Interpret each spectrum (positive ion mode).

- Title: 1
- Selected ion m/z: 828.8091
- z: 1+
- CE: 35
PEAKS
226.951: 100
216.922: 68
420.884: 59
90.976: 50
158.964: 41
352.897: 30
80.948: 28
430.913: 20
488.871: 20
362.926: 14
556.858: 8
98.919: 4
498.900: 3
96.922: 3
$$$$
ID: Reads as salt cluster ion (C11H11O22ClNa13+). Retention 1.0 min.

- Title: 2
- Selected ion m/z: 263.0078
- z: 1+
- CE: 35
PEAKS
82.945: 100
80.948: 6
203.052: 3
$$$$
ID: Reads as inorganic or metal-containing ion. Retention 1.1 min.

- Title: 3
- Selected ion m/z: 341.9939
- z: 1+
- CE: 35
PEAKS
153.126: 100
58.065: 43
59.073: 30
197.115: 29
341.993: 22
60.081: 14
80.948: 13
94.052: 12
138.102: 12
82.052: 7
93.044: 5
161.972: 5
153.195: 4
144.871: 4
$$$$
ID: By mass alone: 138.102 C7H12N3+, 60.081 C3H10N+, 58.065 C3H8N+. Retention 1.2 min.

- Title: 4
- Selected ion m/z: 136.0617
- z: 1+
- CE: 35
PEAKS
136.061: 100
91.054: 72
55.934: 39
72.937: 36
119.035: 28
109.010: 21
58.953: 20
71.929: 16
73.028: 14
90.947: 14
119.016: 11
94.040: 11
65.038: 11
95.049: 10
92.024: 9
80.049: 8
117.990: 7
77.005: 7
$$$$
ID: Composition C5H6N5+; not identified further. Some main peaks are unassigned, so the spectrum may be mixed. Retention 1.3 min.

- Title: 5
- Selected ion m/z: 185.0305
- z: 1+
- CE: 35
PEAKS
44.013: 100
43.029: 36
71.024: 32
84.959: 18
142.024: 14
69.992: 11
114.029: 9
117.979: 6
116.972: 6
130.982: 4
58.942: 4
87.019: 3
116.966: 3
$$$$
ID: Ion C5H5N4O4+, likely [M+H]+ of C5H4N4O4; structure open. Retention 1.5 min.
Structure candidates for C5H4N4O4 [M+H]+, most likely first: 5-Hydroxyisourate, O=C1N=C(O)C2(O)NC(O)=NC2=N1 37%; other 63%
Assigned peaks: 44.013 CH2NO+; 69.992 C2NO2+; 71.024 C2H3N2O+; 114.029 C3H4N3O2+ (C2HNO2 lost); 142.024 C4H4N3O3+ (HNCO lost)

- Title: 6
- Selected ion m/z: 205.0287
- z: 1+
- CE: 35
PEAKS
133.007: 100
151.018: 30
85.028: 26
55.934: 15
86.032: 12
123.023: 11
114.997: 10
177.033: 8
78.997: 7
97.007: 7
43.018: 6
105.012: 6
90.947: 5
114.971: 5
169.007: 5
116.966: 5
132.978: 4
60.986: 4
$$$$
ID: By mass alone: 85.028 C4H5O2+, 43.018 C2H3O+. Retention 1.5 min.

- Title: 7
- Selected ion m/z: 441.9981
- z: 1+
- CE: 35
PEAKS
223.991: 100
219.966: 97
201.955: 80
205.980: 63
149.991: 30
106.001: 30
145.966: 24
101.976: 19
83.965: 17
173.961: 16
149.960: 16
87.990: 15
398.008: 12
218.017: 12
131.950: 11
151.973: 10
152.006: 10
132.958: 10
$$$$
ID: Mass differences fit CO2 to 398.008. Retention 1.6 min.

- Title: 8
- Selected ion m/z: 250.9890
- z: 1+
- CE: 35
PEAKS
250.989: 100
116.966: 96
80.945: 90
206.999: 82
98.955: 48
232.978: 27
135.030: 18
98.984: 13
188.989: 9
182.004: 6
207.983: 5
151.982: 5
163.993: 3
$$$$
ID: Reads as inorganic or metal-containing ion. Retention 1.7 min.

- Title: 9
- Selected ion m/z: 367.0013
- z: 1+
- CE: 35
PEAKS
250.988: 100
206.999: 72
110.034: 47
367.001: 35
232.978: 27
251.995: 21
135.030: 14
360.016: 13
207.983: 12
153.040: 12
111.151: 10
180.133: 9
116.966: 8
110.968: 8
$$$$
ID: By mass alone: 135.030 C5H3N4O+, 110.034 C4H4N3O+. Ranked ion formulas (unconfirmed): C9H11N4O8S2+ (score 0.23, explains 72%). Retention 1.7 min.

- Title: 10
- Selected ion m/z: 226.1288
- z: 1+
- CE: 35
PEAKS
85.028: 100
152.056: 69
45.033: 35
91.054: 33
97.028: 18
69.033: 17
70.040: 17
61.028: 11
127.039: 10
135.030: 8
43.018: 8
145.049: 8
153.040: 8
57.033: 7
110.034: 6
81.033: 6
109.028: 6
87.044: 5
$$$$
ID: Best ion formula, uncertain: C8H20NO6+. Retention 1.9 min.
Structure candidates for C8H16O6 [M+NH4]+, most likely first: Eleutheroside C, CCOC1OC(CO)C(O)C(O)C1O 40%; other 60%
Assigned peaks: 43.018 C2H3O+; 45.033 C2H5O+; 57.033 C3H5O+; 61.028 C2H5O2+; 69.033 C4H5O+; 81.033 C5H5O+; 85.028 C4H5O2+; 87.044 C4H7O2+; 91.054 C7H7+; 97.028 C5H5O2+; 109.028 C6H5O2+; 127.039 C6H7O3+ (C2H13NO3 lost); 145.049 C6H9O4+ (C2H11NO2 lost)

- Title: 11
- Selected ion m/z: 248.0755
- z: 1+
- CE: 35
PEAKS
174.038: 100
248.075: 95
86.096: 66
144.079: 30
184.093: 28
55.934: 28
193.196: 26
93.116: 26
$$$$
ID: Composition C8H11N5NaO3+; not identified further. Another ion of the same compound would help confirm this. Some main peaks are unassigned, so the spectrum may be mixed. Retention 2.0 min.

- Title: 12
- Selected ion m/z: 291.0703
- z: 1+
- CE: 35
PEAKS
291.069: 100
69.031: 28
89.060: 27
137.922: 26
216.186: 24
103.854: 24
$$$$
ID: Composition C10H12N4NaO5+; not identified further. Another ion of the same compound would help confirm this. Retention 2.8 min.

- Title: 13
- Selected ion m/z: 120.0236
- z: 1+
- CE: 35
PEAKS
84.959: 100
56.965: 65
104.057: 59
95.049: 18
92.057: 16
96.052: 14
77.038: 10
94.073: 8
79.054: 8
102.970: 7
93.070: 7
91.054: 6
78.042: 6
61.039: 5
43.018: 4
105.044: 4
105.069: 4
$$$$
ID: No annotation. The spectrum may be mixed. Retention 4.0 min.

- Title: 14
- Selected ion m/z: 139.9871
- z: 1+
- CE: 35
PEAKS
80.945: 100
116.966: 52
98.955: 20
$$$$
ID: Reads as inorganic or metal-containing ion. The spectrum may be mixed. Retention 5.5 min.

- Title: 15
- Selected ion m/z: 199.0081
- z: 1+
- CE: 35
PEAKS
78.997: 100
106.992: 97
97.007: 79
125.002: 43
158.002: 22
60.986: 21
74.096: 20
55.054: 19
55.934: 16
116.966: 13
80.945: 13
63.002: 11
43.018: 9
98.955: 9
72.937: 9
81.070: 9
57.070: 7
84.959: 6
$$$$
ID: Not annotated. Retention 5.7 min.

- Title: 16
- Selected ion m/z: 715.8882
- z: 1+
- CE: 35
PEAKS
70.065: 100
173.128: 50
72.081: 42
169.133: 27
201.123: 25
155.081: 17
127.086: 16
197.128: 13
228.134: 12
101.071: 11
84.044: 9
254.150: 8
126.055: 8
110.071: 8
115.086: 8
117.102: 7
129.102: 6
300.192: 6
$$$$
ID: By mass alone: 173.128 C8H17N2O2+, 169.133 C9H17N2O+, 155.081 C7H11N2O2+, 129.102 C6H13N2O+, 127.086 C6H11N2O+, 126.055 C6H8NO2+, 117.102 C5H13N2O+, 115.086 C5H11N2O+, 110.071 C5H8N3+, 101.071 C4H9N2O+, 84.044 C4H6NO+, 72.081 C4H10N+, 70.065 C4H8N+. The spectrum may be mixed. Retention 6.3 min.

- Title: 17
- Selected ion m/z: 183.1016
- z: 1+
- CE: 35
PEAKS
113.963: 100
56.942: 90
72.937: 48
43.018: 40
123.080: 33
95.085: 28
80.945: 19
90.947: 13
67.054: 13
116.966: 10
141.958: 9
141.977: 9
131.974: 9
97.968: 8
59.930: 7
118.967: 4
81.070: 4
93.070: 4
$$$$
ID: Best ion formula, uncertain: C10H15O3+. Some main peaks are unassigned, so the spectrum may be mixed. Retention 6.6 min.

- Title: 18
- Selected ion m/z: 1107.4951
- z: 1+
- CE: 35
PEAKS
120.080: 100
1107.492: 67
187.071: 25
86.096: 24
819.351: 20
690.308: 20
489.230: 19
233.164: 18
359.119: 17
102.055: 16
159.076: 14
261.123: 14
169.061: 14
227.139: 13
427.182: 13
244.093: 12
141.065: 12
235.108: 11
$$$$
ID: By mass alone: 169.061 C7H9N2O3+, 159.076 C6H11N2O3+, 141.065 C6H9N2O2+, 120.080 C8H10N+, 102.055 C4H8NO2+, 86.096 C5H12N+. Retention 6.7 min.

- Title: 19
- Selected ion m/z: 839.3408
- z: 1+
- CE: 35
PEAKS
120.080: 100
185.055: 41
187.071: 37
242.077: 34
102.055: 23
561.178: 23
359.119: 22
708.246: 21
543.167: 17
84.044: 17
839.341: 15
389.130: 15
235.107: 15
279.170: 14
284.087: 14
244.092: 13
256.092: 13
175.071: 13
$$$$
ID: By mass alone: 120.080 C8H10N+, 102.055 C4H8NO2+, 84.044 C4H6NO+. Retention 6.8 min.

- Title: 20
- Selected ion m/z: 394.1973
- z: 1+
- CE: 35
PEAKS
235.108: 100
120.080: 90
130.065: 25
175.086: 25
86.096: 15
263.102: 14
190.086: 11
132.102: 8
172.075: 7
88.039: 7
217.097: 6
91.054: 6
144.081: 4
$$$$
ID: Ion C19H28N3O6+, likely [M+H]+ of C19H27N3O6; structure open. Retention 6.8 min.
Structure candidates for C19H27N3O6 [M+H]+, most likely first: Asp-Phe-Leu, CC(C)CC(NC(=O)C(Cc1ccccc1)NC(=O)C(N)CC(=O)O)C(=O)O 30%; Asp-Phe-Ile, CCC(C)C(NC(=O)C(Cc1ccccc1)NC(=O)C(N)CC(=O)O)C(=O)O 18%; other 52%
Assigned peaks: 86.096 C5H12N+; 88.039 C3H6NO2+; 91.054 C7H7+; 120.080 C8H10N+; 130.065 C9H8N+; 132.102 C6H14NO2+; 144.081 C10H10N+; 172.075 C11H10NO+; 175.086 C10H11N2O+; 190.086 C11H12NO2+; 217.097 C12H13N2O2+; 235.108 C12H15N2O3+; 263.102 C13H15N2O4+

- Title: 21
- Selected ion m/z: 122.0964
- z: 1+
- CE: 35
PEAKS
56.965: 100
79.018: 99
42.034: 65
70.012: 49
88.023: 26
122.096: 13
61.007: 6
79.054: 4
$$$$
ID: Composition C8H12N+; not identified further. Some main peaks are unassigned, so the spectrum may be mixed. Retention 6.9 min.

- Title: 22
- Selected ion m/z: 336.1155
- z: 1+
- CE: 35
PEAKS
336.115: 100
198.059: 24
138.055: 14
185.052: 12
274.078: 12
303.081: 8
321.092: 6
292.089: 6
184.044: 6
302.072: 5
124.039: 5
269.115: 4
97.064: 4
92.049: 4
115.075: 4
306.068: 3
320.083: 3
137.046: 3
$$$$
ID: By mass alone: 138.055 C7H8NO2+, 124.039 C6H6NO2+, 115.075 C6H11O2+, 97.064 C6H9O+, 92.049 C6H6N+. Ranked ion formulas (unconfirmed): C16H16F2N3O3+ (score 0.30, explains 100%). Retention 7.0 min.

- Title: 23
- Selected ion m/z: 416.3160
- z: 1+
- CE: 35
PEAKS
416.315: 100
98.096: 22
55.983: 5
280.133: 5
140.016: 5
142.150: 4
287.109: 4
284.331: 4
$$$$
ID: Best ion formula, uncertain: C26H42NO3+. Retention 7.2 min.

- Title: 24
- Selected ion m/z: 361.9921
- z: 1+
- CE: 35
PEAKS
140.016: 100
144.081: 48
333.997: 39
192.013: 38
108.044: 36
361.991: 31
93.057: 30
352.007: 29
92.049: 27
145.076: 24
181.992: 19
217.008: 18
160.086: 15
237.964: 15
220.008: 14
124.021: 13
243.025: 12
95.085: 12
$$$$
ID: Mass differences fit CO to 333.997. By mass alone: 160.086 C9H10N3+, 145.076 C9H9N2+, 144.081 C10H10N+, 108.044 C6H6NO+, 95.085 C7H11+, 92.049 C6H6N+. Retention 7.3 min.

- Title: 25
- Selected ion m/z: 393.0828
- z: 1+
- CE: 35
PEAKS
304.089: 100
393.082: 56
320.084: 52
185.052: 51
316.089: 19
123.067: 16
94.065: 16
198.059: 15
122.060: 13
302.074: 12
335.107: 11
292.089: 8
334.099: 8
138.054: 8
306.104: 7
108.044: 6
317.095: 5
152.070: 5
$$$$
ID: By mass alone: 138.054 C7H8NO2+, 122.060 C7H8NO+, 108.044 C6H6NO+, 94.065 C6H8N+. Retention 7.3 min.

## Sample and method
Organism: Homo sapiens
MS platform: Thermo Orbitrap Fusion Lumos Tribrid
Study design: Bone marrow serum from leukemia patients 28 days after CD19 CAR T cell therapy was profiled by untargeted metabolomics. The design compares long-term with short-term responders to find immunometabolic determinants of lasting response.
Run details: material: bone marrow serum; time: day 28 after CAR T infusion; treatment: CD19 CAR T cell therapy; clinical group: leukemia, short-term responder to CD19 CAR T therapy; method: reversed-phase positive
Dataset: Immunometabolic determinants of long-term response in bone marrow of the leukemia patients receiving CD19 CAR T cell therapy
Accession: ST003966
